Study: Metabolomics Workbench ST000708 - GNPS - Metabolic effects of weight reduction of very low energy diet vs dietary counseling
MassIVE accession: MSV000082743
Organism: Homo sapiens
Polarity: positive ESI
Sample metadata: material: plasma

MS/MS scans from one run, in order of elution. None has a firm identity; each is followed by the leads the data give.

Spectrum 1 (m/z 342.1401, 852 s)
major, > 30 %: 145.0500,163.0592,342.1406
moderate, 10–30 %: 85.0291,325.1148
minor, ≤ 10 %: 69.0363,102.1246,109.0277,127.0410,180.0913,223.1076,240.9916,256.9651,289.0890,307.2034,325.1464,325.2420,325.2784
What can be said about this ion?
The ion is C12H24NO10+.

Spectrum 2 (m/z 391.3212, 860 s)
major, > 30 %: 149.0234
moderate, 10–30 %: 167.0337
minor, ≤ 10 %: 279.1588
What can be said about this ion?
Ion formula probably C25H43O3+. A better scan would help confirm this.

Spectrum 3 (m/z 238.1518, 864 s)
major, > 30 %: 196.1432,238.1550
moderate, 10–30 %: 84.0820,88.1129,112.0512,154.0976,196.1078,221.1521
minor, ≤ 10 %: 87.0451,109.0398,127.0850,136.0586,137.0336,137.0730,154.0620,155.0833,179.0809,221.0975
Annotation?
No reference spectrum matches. No formula scored well. Low-mass fragments fit 88.1129 C5H14N+, 87.0451 C4H7O2+, 84.0820 C5H10N+. Commonly read as 84.0820 (lysine or pipecolate immonium), though other structures fit.
